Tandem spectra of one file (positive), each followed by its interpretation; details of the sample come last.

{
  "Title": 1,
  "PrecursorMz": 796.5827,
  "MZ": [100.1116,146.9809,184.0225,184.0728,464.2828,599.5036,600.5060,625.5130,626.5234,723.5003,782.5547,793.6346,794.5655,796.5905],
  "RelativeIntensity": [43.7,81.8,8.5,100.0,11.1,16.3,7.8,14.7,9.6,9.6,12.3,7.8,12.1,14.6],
  "ann": ["C6H14N+","","C7H6NO5+","C5H15NO4P+","","C39H67O4+","","","","C41H72O8P+ loss of C4H11N","","","","C45H83NO8P+ precursor"]
}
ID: Ion formula probably C45H83NO8P+. RT = 10.1 min

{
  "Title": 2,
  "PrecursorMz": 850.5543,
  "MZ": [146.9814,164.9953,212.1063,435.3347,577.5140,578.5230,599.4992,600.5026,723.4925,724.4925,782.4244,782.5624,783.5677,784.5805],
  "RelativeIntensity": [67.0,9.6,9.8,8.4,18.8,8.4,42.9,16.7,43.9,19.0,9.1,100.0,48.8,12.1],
  "ann": ["C2H5NaO4P+","","C14H14NO+","","","","","","","","","","",""]
}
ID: Ion formula probably C45H82NNaO10P+. Another ion of the same compound would help confirm this. Confidence 0.53. RT = 9.0 min

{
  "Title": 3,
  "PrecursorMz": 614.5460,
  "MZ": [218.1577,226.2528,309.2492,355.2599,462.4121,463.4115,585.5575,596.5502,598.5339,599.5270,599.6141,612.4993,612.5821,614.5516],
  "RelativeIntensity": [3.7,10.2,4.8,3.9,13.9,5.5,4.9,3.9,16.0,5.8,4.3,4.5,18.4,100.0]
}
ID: Composition C38H73NNaO3+; not identified further. Another ion of the same compound would help confirm this. RT = 10.0 min

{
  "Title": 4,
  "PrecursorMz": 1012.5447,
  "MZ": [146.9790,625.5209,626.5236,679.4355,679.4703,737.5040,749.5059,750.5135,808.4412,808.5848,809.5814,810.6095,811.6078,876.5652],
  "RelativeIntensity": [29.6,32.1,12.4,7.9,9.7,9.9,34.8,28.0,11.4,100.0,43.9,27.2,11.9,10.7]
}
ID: Likely formula C53H84NO14P ([M+Na]+, ion C53H84NNaO14P+). A better scan would help confirm this. Confidence 0.82. RT = 10.2 min.
Structure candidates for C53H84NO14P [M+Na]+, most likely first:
Ridaforolimus, COC1CC2CCC(C)C(O)(O2)C(=O)C(=O)N2CCCCC2C(=O)OC(C(C)CC2CCC(OP(C)(C)=O)C(OC)C2)CC(=O)C(C)C=C(C)C(O)C(OC)C(=O)C(C)CC(C)C=CC=CC=C1C (0.38)
COC1CC2CCC(C)C(O)(O2)C(=O)C(=O)N2CCCCC2C(=O)OC(C(C)CC2CCC(OP(C)(C)=O)C(OC)C2)CC(=O)C(C)=CC(C)C(O)C(OC)C(=O)C(C)CC(C)C=CC=CC=C1C (0.06)
COC1CC2CCC(C)C(O)(O2)C(=O)C(=O)N2CCCCC2C(=O)OC(CCCC2CCC(OP(C)(C)=O)C(OC)C2)CC(=O)C(C)C=C(C)C(O)C(OC)C(=O)C(C)CC(C)C=CC=CC=C1C (0.04)
COC1CC2CCC(C)C(O)(O2)C(=O)C(=O)N2CCCCC2C(=O)OC(C(C)CCOC2CCC(OP(C)(C)=O)CC2)CC(=O)C(C)C=C(C)C(O)C(OC)C(=O)C(C)CC(C)C=CC=CC=C1C (0.04)
COC1CC2CCC(C)C(O)(O2)C(=O)C(=O)N2CCCCC2C(=O)OC(C(C)CC2CCC(OC)C(OP(C)(C)=O)C2)CC(=O)C(C)C=C(C)C(O)C(OC)C(=O)C(C)CC(C)C=CC=CC=C1C (0.03)
other (0.45)

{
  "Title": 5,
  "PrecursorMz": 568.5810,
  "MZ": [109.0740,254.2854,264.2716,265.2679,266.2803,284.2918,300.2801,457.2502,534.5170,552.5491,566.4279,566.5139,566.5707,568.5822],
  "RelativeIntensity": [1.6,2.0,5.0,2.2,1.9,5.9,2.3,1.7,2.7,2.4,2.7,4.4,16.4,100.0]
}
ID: Reads as inorganic or metal-containing ion. A better scan would help confirm this. Confidence 0.74. RT = 9.4 min

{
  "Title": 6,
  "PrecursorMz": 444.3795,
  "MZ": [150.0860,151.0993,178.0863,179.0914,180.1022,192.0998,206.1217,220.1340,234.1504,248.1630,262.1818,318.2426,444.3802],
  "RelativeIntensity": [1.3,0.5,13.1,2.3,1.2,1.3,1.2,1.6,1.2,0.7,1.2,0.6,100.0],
  "ann": ["","","C10H12NO2+","","C10H14NO2+","C11H14NO2+","","C13H18NO2+","C14H20NO2+","C15H22NO2+","C16H24NO2+","C20H32NO2+","C29H50NO2+ precursor"]
}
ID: Ion formula probably C29H50NO2+. A better scan would help confirm this. Confidence 0.67. RT = 9.7 min.
Structure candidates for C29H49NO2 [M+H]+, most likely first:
Cc1c(C)c2c(c(C)c1N=O)CCC(C)(CCCC(C)CCCC(C)CCCC(C)C)O2 (0.30)
other (0.70)

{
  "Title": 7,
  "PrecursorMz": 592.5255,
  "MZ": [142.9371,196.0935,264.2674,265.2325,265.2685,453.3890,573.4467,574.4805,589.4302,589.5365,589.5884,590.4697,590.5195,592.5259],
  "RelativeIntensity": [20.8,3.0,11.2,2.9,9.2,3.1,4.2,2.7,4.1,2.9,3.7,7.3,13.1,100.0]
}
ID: Composition C37H70NO4+; not identified further. A better scan would help confirm this. RT = 9.2 min

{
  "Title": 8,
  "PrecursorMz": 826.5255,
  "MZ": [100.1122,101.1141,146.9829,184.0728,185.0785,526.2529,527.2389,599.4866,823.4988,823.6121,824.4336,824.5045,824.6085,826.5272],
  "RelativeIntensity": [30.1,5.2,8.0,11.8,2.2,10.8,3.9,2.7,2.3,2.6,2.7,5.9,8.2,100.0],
  "ann": ["C6H14N+","","","","","","","","","","","","","C46H78NNaO8P+ precursor"]
}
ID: A weak lead: PC 38:7, C46H78NO8P, [M+Na]+. Another ion of the same compound would help confirm this. Confidence 0.64. RT = 10.2 min

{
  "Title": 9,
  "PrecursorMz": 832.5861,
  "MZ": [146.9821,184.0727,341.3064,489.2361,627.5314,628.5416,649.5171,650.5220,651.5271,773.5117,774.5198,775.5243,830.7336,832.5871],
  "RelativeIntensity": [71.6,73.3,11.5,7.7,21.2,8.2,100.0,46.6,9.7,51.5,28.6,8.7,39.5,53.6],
  "ann": ["C2H5NaO4P+","","C21H41O3+","C25H39NaO6P+","","","","","","C43H75NaO8P+ loss of C3H9N","","","","C46H84NNaO8P+ precursor"]
}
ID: Ion formula probably C46H84NNaO8P+. Class: Glycerophospholipids. Confidence 0.61. RT = 9.3 min

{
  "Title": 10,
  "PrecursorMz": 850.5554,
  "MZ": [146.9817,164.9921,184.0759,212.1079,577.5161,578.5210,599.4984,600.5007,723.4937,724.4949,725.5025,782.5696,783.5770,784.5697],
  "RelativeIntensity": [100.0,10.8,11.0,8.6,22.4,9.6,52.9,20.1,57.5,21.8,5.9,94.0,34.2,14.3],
  "ann": ["C2H5NaO4P+","C2H7NaO5P+","C12H10NO+","C14H14NO+","","","","","","","","","",""]
}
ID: Ion formula probably C45H82NNaO10P+. Another ion of the same compound would help confirm this. Confidence 0.67. RT = 9.0 min

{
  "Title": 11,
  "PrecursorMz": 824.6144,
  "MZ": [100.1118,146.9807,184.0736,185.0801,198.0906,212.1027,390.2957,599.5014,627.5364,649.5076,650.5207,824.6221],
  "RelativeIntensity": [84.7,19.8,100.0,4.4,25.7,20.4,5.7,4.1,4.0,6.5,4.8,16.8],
  "ann": ["C6H14N+","C2H5NaO4P+","","C9H13O4+","C13H12NO+","","C22H41NNaO3+","C37H68NaO4+","C39H72NaO4+","","","C45H88NNaO8P+ precursor"]
}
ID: Ion formula probably C45H88NNaO8P+. Class: Glycerophospholipids. Another ion of the same compound would help confirm this. Confidence 0.88. RT = 8.7 min

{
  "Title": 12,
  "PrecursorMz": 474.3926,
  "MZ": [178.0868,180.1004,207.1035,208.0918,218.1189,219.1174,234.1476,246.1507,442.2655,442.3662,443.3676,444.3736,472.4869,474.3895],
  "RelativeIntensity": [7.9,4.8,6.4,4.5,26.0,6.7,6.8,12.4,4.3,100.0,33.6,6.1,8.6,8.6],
  "ann": ["C10H12NO2+","C10H14NO2+","","","C13H16NO2+","C17H15+","C14H20NO2+","C15H20NO2+","","C29H48NO2+ loss of CH4O","","","","C30H52NO3+ precursor"]
}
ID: Likely formula C30H51NO3 ([M+H]+, ion C30H52NO3+). Confidence 0.75. RT = 9.6 min

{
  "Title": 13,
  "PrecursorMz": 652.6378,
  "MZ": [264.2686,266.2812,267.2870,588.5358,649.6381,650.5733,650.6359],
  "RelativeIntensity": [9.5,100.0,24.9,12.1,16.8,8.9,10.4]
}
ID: Candidate ion formulas, none certain: C45H82NO+ 0.30. RT = 9.9 min

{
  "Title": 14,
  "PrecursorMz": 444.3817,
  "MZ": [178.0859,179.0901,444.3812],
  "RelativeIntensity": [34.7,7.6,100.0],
  "ann": ["C10H12NO2+","","C29H50NO2+ precursor"]
}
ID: Ion formula probably C29H50NO2+. A better scan would help confirm this. Confidence 0.71. RT = 9.6 min.
Structure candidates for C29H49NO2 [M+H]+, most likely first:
Cc1c(C)c2c(c(C)c1N=O)CCC(C)(CCCC(C)CCCC(C)CCCC(C)C)O2 (0.30)
other (0.70)

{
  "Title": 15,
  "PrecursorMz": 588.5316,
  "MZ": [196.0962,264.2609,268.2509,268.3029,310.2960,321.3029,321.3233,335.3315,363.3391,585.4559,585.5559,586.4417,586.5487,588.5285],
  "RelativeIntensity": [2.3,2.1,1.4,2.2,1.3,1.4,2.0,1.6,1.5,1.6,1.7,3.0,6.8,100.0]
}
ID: Ion formula probably C38H70NO3+. A better scan would help confirm this. RT = 9.9 min

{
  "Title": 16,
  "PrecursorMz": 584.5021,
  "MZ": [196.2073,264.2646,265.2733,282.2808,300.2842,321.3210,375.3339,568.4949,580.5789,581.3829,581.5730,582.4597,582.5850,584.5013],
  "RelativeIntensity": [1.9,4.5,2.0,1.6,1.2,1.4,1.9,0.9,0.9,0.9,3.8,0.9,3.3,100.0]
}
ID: Composition C36H67NNaO3+; not identified further. Another ion of the same compound would help confirm this. RT = 9.1 min

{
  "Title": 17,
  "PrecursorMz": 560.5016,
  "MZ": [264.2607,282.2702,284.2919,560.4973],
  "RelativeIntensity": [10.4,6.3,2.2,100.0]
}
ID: Composition C34H67NNaO3+; not identified further. Another ion of the same compound would help confirm this. RT = 9.4 min

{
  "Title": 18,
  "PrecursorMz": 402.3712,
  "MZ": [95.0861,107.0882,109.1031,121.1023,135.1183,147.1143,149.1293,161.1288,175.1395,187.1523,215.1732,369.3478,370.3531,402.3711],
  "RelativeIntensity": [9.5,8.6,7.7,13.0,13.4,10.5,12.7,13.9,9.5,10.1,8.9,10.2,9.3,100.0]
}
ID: Small ions: 121.1023 C9H13+, 95.0861 C7H11+. RT = 9.2 min

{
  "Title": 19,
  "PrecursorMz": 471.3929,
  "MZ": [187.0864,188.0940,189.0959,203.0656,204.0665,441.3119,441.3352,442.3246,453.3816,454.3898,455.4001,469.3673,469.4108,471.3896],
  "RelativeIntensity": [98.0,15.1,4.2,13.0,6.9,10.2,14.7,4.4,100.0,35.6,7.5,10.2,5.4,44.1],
  "ann": ["C11H11N2O+","","","","","","","","C30H49N2O+ loss of H2O","","","","","C30H51N2O2+ precursor"]
}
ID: Likely formula C30H50N2O2 ([M+H]+, ion C30H51N2O2+). Confidence 0.76. RT = 8.8 min

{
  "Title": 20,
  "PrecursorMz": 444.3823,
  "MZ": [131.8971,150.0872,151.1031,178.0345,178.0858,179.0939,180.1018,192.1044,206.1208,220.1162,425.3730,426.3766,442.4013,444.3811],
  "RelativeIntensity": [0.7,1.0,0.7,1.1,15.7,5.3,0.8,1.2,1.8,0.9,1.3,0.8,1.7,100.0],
  "ann": ["","","","","C10H12NO2+","","C10H14NO2+","","","","","","","C29H50NO2+ precursor"]
}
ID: Likely formula C29H49NO2 ([M+H]+, ion C29H50NO2+). Confidence 0.73. RT = 9.7 min.
Structure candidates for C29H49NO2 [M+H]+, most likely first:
Cc1c(C)c2c(c(C)c1N=O)CCC(C)(CCCC(C)CCCC(C)CCCC(C)C)O2 (0.48)
other (0.52)

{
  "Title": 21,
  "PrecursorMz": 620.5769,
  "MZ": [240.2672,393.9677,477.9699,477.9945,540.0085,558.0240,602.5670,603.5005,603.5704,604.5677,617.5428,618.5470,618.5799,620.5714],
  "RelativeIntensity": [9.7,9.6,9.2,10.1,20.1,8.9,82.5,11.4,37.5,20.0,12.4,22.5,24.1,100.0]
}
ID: Losses from the precursor: H2O to 602.5670. Candidate ion formulas, none certain: C43H74NO+ 0.16; C36H79NO4P+ 0.10. RT = 10.2 min

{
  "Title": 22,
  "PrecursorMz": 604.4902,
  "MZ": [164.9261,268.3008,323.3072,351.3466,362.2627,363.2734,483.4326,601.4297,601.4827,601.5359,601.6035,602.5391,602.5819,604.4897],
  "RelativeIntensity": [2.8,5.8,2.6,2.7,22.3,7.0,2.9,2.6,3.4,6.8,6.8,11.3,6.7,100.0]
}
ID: Ion formula probably C37H66NO5+. RT = 9.7 min

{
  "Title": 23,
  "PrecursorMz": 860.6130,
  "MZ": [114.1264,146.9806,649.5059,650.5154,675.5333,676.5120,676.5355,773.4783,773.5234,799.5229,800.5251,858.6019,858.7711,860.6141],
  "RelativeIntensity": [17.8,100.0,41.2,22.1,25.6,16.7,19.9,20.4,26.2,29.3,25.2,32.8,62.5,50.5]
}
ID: Small ions: 114.1264 C7H16N+. RT = 10.3 min

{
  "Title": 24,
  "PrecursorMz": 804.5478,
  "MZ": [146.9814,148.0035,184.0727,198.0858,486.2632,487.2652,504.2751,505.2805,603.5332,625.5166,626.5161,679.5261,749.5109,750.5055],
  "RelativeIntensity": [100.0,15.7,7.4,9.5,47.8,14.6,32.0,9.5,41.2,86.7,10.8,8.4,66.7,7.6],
  "ann": ["C2H5NaO4P+","","","","C24H41NO7P+","","C24H43NO8P+","","","","","","",""]
}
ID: Ion formula probably C44H80NNaO8P+. Class: Glycerophospholipids. Confidence 0.68. RT = 9.8 min

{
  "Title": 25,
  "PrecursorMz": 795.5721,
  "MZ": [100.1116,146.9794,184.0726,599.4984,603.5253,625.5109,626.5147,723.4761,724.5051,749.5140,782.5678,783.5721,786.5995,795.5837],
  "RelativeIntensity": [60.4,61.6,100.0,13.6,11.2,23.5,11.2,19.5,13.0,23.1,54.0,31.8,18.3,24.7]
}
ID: Ion formula probably C45H81NO8P+. RT = 10.2 min

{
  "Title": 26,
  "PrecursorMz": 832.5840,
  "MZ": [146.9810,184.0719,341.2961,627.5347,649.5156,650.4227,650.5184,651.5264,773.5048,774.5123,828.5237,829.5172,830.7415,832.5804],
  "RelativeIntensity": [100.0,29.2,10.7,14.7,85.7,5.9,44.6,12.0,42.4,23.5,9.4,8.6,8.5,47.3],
  "ann": ["C2H5NaO4P+","","","","","C36H61NO7P+","","","C43H75NaO8P+ loss of C3H9N","","","","","C46H84NNaO8P+ precursor"]
}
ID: Ion formula probably C46H84NNaO8P+. Class: Glycerophospholipids. Confidence 0.77. RT = 9.8 min

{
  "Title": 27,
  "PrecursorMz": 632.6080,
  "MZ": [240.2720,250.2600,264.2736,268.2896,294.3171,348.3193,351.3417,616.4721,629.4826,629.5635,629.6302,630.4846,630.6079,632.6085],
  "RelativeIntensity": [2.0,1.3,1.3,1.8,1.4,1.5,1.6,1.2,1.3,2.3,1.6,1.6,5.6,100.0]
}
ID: Not annotated. RT = 10.3 min

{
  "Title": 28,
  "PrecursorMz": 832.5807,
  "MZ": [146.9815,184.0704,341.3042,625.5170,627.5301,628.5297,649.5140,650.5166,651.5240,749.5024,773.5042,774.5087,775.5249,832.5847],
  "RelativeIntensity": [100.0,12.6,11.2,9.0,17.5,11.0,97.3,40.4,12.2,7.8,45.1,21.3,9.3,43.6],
  "ann": ["C2H5NaO4P+","","C21H41O3+","","","","","","","C41H75NaO8P+ loss of C5H9N","C43H75NaO8P+ loss of C3H9N","","C43H77NaO8P+ loss of C3H7N","C46H84NNaO8P+ precursor"]
}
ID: Ion formula probably C46H84NNaO8P+. Class: Glycerophospholipids. Confidence 0.61. RT = 10.3 min

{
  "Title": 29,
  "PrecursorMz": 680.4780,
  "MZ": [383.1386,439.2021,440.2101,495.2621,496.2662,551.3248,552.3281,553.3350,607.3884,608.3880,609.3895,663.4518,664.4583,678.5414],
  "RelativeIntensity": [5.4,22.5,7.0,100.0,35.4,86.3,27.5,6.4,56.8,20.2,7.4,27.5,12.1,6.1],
  "ann": ["C22H24O4P+","C26H32O4P+","","C30H40O4P+","","C34H48O4P+","","","C38H56O4P+ loss of C4H11N","C37H55NO4P+ loss of C5H12","","C42H64O4P+ loss of NH3","",""]
}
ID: Ion formula probably C42H67NO4P+. Class: Organic phosphoric acids and derivatives. Confidence 0.86. RT = 9.9 min

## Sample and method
Source given for the study: animalia
Acquired on: maXis
Preparation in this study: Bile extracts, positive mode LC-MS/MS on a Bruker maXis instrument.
Method: positive mode LC-MS/MS, maXis
Material: bile
Dataset: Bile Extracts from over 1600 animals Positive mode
